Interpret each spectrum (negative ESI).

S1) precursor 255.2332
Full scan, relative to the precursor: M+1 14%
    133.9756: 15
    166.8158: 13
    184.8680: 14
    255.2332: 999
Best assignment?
The ion is C16H31O2-. Eluted at 166 s. Collision energy 77.

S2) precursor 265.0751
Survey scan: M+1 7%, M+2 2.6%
    59.0139: 999 <C2H3O2->
    96.9605: 277 <HO4S->
    121.1017: 85 <C9H13->
    176.0716: 87
    200.0672: 94
What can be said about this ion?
Ion formula probably C10H17O6S-. Confidence 0.80. Eluted at 166 s. Collision energy 77.

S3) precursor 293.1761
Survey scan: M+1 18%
    65.0147: 86
    71.0141: 42 <C3H3O2->
    92.0258: 88
    96.9604: 49
    135.0315: 908
    192.1158: 65
    220.1470: 595 <C14H20O2-•>
    221.1549: 999 <C14H21O2- loss of C3H4O2>
    236.1057: 572 <C13H16O4-•>
    236.1341: 44
Which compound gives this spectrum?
Tentatively CC(C)(C)C1=CC(O)(CCC(=O)O)C=C(C(C)(C)C)C1=O (C17H26O4, [M-H]-). Class: Prenol lipids. Confidence 0.54. Eluted at 166 s. Collision energy 77.
Candidates for C17H26O4 [M-H]-, with the chance of each: CC(C)(C)C1=CC(O)(CCC(=O)O)C=C(C(C)(C)C)C1=O (54%) | 2-(3,5-ditert-butyl-4-hydroxyphenoxy)propanoic acid, CC(Oc1cc(C(C)(C)C)c(O)c(C(C)(C)C)c1)C(=O)O (14%) | something else (32%)

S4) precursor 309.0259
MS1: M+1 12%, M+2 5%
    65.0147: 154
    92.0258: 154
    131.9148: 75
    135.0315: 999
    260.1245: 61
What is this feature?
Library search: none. Formula: undetermined. Eluted at 166 s. Collision energy 77.

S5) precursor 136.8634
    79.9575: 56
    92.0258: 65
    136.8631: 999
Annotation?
Likely inorganic or metal-containing ion. A better scan would help confirm this. Confidence 0.77. Eluted at 167 s. Collision energy 77.

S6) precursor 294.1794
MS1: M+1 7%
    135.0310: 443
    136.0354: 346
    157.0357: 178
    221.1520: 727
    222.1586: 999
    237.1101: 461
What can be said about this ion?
The ion is C17H25O4-. The selected precursor is its M+1 isotope peak. Eluted at 168 s. Collision energy 77.

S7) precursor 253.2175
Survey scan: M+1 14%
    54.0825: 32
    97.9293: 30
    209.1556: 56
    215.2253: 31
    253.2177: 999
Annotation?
The ion is C16H29O2-. May be an in-source fragment. Eluted at 169 s. Collision energy 77.

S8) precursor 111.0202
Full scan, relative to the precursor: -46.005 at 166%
    41.9986: 999 <CNO- loss of C3H3NO>
    60.0224: 64
    111.0202: 526 <precursor>
Identity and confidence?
The ion is C4H3N2O2-. A better scan would help confirm this. Confidence 0.98. Eluted at 169 s. Collision energy 77.

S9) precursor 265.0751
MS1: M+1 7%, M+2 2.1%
    59.0139: 999 <C2H3O2->
    79.9575: 86
    96.9605: 229 <HO4S->
    104.9693: 78
What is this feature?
Ion C10H17O6S-, likely [M-H]- of C10H18O6S; structure open. A better scan would help confirm this. Confidence 0.73. Eluted at 169 s. Collision energy 77.

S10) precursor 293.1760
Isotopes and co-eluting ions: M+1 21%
    65.0148: 80
    71.0140: 61 <C3H3O2->
    92.0257: 126
    135.0315: 999
    192.1165: 78
    220.1475: 455 <C14H20O2-•>
    221.1549: 930 <C14H21O2- loss of C3H4O2>
    236.1056: 507 <C13H16O4-•>
Which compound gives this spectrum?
The ion is C17H25O4-. Class: Prenol lipids. Confidence 1.00. Eluted at 169 s. Collision energy 77.

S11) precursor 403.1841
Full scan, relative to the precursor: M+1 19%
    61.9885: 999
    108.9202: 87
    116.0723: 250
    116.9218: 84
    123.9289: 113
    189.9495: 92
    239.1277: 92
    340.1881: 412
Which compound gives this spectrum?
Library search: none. Formula candidates: C16H27N4O8- 0.27. Eluted at 169 s. Collision energy 77.

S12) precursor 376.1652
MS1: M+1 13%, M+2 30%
    54.0535: 454
    72.9366: 474
    116.0717: 604 <C5H10NO2->
    235.2061: 473 <C14H25N3-•>
    340.1873: 999 <C16H26N3O5- loss of HCl>
Annotation?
Ion C16H27ClN3O5-, likely [M+Cl]- of C16H27N3O5; structure open. This ion alone may not settle the call. Confidence 0.72. Eluted at 170 s. Collision energy 77.

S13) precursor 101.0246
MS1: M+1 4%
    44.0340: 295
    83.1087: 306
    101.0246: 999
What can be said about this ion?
The ion is C4H5O3-. A better scan would help confirm this. Eluted at 170 s. Collision energy 77.

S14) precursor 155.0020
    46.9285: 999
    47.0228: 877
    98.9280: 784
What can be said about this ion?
Ion formula probably C3H7O5S-. This ion alone may not settle the call. Some main peaks are unassigned, so the spectrum may be mixed. Eluted at 171 s. Collision energy 77.

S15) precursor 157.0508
    59.0140: 999 <C2H3O2- loss of C5H6O2>
    78.9508: 118
    113.0610: 840 <C6H9O2- loss of CO2>
    116.1500: 124
    157.0516: 182 <precursor>
Best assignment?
Ion C7H9O4-, likely [M-H]- of C7H10O4; structure open. Confidence 0.77. The spectrum may be mixed. Eluted at 171 s. Collision energy 77.
Candidates for C7H10O4 [M-H]-, with the chance of each: 4-acetyloxy-2-methylbut-3-enoic acid, CC(=O)OC=CC(C)C(=O)O (28%) | hept-2-enedioic acid, O=C(O)C=CCCCC(=O)O (14%) | 3-acetyloxy-2-methylidenebutanoic acid, C=C(C(=O)O)C(C)OC(C)=O (in silico) (4%) | something else (54%)

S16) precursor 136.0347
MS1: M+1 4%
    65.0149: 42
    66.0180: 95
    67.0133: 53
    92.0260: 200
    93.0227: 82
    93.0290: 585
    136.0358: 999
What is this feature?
The ion is C5H3N4O-. The selected precursor is its M+1 isotope peak. Eluted at 172 s. Collision energy 77.

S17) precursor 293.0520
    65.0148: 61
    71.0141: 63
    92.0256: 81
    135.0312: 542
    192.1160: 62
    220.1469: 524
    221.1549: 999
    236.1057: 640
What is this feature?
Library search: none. Formula: undetermined. The spectrum may be mixed. Eluted at 172 s. Collision energy 77.

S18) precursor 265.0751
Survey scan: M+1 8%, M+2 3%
    59.0139: 999 <C2H3O2->
    87.9590: 91
    96.9604: 350 <HO4S->
    202.9187: 101
Identity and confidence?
Ion formula probably C10H17O6S-. Confidence 0.83. Eluted at 172 s. Collision energy 77.

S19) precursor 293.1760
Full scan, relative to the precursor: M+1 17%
    71.0141: 71 <C3H3O2->
    135.0314: 423
    192.1150: 51
    220.1471: 503 <C14H20O2-•>
    221.1549: 999 <C14H21O2- loss of C3H4O2>
    221.1823: 47
    236.1056: 659 <C13H16O4-•>
Annotation?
Tentatively CC(C)(C)C1=CC(O)(CCC(=O)O)C=C(C(C)(C)C)C1=O (C17H26O4, [M-H]-). Confidence 0.54. Eluted at 172 s. Collision energy 77.
Candidates for C17H26O4 [M-H]-, with the chance of each: CC(C)(C)C1=CC(O)(CCC(=O)O)C=C(C(C)(C)C)C1=O (54%) | 2-(3,5-ditert-butyl-4-hydroxyphenoxy)propanoic acid, CC(Oc1cc(C(C)(C)C)c(O)c(C(C)(C)C)c1)C(=O)O (14%) | something else (32%)

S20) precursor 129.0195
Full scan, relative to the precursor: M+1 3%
    57.0347: 176 <C3H5O- loss of C2O3>
    85.0294: 999 <C4H5O2- loss of CO2>
    120.0898: 104
    129.0197: 229 <precursor>
What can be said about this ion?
Ion C5H5O4-, likely [M-H]- of C5H6O4; structure open. Confidence 0.89. Eluted at 173 s. Collision energy 77.
Candidates for C5H6O4 [M-H]-, with the chance of each: 2-(4-oxooxetan-2-yl)acetic acid, O=C(O)CC1CC(=O)O1 (26%) | 3-acetyloxirane-2-carboxylic acid, CC(=O)C1OC1C(=O)O (8%) | something else (66%)

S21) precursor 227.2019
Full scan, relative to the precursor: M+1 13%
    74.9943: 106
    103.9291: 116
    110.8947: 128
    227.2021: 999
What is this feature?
The ion is C14H27O2-. Eluted at 174 s. Collision energy 77.

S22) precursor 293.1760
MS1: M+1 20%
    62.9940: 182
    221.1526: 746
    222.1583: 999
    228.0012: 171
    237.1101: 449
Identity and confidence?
Ion C17H25O4-, likely [M-H]- of C17H26O4; structure open. Some main peaks are unassigned, so the spectrum may be mixed. Eluted at 174 s. Collision energy 77.

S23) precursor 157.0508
    59.0139: 999 <C2H3O2- loss of C5H6O2>
    113.0611: 975 <C6H9O2- loss of CO2>
    157.0516: 214 <precursor>
Annotation?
Ion C7H9O4-, likely [M-H]- of C7H10O4; structure open. Confidence 0.85. The spectrum may be mixed. Eluted at 174 s. Collision energy 77.
Candidates for C7H10O4 [M-H]-, with the chance of each: hept-2-enedioic acid, O=C(O)C=CCCCC(=O)O (6%) | 2-ethylidenepentanedioic acid, CC=C(CCC(=O)O)C(=O)O (4%) | something else (90%)

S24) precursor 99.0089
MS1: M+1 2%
    55.0190: 701 <C3H3O- loss of CO2>
    62.9063: 164
    99.0090: 999 <precursor>
Identity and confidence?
Ion C4H3O3-, likely [M-H]- of C4H4O3; structure open. A better scan would help confirm this. Confidence 0.82. Eluted at 176 s. Collision energy 77.
Candidates for C4H4O3 [M-H]-, with the chance of each: Succinic anhydride, O=C1CCC(=O)O1 (29%) | O=C(O)C1C2OC21 (in silico) (3%) | something else (68%)

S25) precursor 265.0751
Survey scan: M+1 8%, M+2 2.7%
    59.0140: 999 <C2H3O2->
    71.0841: 96
    96.9601: 248 <HO4S->
Annotation?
Ion formula probably C10H17O6S-. Confidence 0.71. Eluted at 176 s. Collision energy 77.

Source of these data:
Organism: Escherichia coli
Mass spectrometer: Thermo Orbitrap Exploris 240
Preparation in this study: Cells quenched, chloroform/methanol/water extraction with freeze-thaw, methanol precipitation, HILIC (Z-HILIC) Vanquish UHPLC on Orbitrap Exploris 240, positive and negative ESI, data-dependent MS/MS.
Material: bacterial cell pellet
Dose: 4x MIC
Time: 4 h
Strain: clinical isolate
Study: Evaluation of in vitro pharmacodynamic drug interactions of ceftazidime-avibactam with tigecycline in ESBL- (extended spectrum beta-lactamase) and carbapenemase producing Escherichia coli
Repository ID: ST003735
